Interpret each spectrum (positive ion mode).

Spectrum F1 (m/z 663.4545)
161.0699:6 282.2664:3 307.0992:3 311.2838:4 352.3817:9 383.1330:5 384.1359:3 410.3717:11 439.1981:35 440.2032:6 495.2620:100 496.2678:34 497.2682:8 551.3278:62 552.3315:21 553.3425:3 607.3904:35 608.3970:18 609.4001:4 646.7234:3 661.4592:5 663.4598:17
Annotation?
Composition C42H64O4P+; not identified further. A better scan would help confirm this. Elutes at 8.3 min.

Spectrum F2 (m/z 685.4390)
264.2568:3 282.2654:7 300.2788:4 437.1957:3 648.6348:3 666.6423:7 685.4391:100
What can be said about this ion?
Ion formula probably C42H63NaO4P+. This ion alone may not settle the call. Elutes at 7.1 min.

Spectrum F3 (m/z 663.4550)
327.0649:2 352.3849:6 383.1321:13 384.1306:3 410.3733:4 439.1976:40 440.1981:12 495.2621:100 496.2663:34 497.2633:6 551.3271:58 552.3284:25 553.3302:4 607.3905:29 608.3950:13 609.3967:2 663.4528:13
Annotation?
Composition C42H64O4P+; not identified further. A better scan would help confirm this. Elutes at 8.4 min.

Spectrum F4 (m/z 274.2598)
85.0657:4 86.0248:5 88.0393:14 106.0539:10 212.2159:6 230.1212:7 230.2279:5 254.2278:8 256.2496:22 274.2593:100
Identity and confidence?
Precursor loses H2O to 256.2496. Elutes at 8.9 min.

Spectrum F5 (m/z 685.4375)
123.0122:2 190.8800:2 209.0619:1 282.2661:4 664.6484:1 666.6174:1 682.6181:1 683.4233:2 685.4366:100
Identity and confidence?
Composition C42H63NaO4P+; not identified further. This ion alone may not settle the call. Elutes at 7.3 min.

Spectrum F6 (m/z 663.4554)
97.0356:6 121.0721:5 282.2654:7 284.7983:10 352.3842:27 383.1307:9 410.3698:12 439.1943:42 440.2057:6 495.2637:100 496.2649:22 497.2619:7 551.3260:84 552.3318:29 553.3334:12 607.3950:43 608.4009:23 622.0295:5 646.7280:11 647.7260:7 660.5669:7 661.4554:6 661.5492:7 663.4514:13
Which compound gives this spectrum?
Composition C42H64O4P+; not identified further. A better scan would help confirm this. Elutes at 7.3 min.

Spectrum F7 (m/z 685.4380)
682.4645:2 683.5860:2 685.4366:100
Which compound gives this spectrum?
Composition C42H63NaO4P+; not identified further. This ion alone may not settle the call. Elutes at 8.3 min.

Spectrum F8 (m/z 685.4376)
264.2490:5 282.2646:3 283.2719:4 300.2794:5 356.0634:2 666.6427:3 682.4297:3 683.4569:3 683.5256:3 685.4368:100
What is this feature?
Ion formula probably C42H63NaO4P+. This ion alone may not settle the call. Elutes at 7.1 min.

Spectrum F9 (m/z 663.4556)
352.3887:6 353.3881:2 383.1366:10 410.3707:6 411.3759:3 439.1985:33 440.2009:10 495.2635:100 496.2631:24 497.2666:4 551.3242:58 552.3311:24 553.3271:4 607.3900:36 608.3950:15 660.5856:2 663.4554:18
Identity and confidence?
Composition C42H64O4P+; not identified further. A better scan would help confirm this. Elutes at 8.3 min.

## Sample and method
MS platform: impact HD
Run type: blank
Study: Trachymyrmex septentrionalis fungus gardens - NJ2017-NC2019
